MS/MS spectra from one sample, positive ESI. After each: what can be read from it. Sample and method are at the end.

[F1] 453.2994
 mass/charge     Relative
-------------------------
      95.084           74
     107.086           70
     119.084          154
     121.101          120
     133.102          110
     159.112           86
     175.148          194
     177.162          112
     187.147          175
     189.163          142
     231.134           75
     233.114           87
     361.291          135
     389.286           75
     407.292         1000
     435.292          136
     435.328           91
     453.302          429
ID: Likely formula C29H40O4 ([M+H]+, ion C29H41O4+). RT 8.4 min.
Fragment ions: m/z 107.086 C8H11+; m/z 121.101 C9H13+; m/z 133.102 C10H13+; m/z 175.148 C13H19+; m/z 187.147 C14H19+; m/z 189.163 C14H21+; m/z 361.291 C27H37+ loss of C2H4O4; m/z 389.286 C28H37O+ loss of CH2O2 + H2O; m/z 407.292 C28H39O2+ loss of CH2O2; m/z 435.292 C29H39O3+ loss of H2O; m/z 453.302 C29H41O4+ precursor

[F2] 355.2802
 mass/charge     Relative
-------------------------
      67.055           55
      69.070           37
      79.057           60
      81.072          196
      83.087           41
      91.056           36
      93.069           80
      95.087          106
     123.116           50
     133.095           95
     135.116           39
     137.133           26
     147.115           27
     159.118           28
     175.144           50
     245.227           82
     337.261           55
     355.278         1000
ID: Small ions: 137.133 C10H17+, 95.087 C7H11+, 83.087 C6H11+, 69.070 C5H9+, 67.055 C5H7+. RT 8.4 min.

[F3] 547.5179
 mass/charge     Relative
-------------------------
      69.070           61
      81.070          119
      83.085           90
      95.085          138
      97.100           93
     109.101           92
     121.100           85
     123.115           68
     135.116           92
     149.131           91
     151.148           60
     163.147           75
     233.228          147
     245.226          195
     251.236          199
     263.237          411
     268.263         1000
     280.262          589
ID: Formula candidates: C35H67N2O2+, score 0.56. If C35H67N2O2+: assigned ions: 280.262 C18H34NO+, 268.263 C17H34NO+, 263.237 C18H31O+, 251.236 C17H31O+, 245.226 C18H29+, 233.228 C17H29+, 163.147 C12H19+, 151.148 C11H19+, 149.131 C11H17+, 135.116 C10H15+, 121.100 C9H13+, 109.101 C8H13+, 97.100 C7H13+, 95.085 C7H11+, 83.085 C6H11+, 81.070 C6H9+, 69.070 C5H9+. RT 8.5 min.

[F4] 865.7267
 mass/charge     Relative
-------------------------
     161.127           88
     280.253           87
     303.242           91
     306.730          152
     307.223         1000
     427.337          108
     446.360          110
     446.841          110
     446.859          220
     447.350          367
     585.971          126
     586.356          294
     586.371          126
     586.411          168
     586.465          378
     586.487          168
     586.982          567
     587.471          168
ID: Tentative composition C56H97O6+. Much of the strong signal is not assigned to this ion. RT 8.5 min.

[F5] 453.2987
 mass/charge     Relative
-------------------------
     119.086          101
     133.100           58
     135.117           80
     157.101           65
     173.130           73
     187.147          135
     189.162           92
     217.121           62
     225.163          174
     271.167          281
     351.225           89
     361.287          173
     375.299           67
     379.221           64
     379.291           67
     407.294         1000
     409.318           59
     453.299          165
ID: Tentative composition C29H41O4+. RT 8.5 min.
Fragment ions: m/z 119.086 C9H11+; m/z 135.117 C10H15+; m/z 157.101 C12H13+; m/z 187.147 C14H19+; m/z 189.162 C14H21+; m/z 217.121 C14H17O2+; m/z 225.163 C17H21+; m/z 361.287 C27H37+ loss of C2H4O4; m/z 407.294 C28H39O2+ loss of CH2O2; m/z 453.299 C29H41O4+ precursor

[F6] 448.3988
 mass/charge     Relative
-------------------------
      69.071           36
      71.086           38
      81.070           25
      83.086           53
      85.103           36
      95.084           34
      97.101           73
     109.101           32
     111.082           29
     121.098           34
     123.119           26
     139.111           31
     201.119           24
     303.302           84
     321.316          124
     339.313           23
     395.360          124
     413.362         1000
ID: Tentatively the lipid MG 22:0;O (C25H50O5, [M+NH4]+). RT 8.6 min.
Fragment ions: m/z 83.086 C6H11+; m/z 97.101 C7H13+; m/z 303.302 C22H39+; m/z 321.316 C22H41O+; m/z 413.362 C25H49O4+ loss of H2O + NH3

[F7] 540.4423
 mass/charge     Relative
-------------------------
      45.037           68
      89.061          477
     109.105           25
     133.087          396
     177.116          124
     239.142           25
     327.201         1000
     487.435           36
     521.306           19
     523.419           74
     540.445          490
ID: Tentatively CCCCCCCCCCCCCCOCCOCCOCCOCCOCCOCCOCCO or a related isomer (C28H58O8, [M+NH4]+). RT 8.6 min.
Structure candidates for C28H58O8 [M+NH4]+, most likely first: CCCCCCCCCCCCCCOCCOCCOCCOCCOCCOCCOCCO 0.60; not listed 0.40
Fragment ions: m/z 327.201 C14H31O8+; m/z 523.419 C28H59O8+ loss of NH3; m/z 540.445 C28H62NO8+ precursor

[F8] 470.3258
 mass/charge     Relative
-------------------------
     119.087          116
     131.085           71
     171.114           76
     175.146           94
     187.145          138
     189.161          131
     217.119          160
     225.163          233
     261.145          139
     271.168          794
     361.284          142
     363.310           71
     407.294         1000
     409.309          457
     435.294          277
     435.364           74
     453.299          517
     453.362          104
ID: Tentative composition C29H44NO4+. Another ion of the same compound would help confirm this. RT 8.6 min.
Fragment ions: m/z 131.085 C10H11+; m/z 225.163 C17H21+; m/z 271.168 C18H23O2+; m/z 407.294 C28H39O2+ loss of CH5NO2; m/z 409.309 C28H41O2+ loss of CH3NO2; m/z 453.299 C29H41O4+ loss of NH3

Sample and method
Source given for the study: unidentified soil organisms
Mass spectrometer: TripleTOF 5600
Method: positive mode, TripleTOF 5600
Material: soil
Data set: Nitrogen deposition soil samples
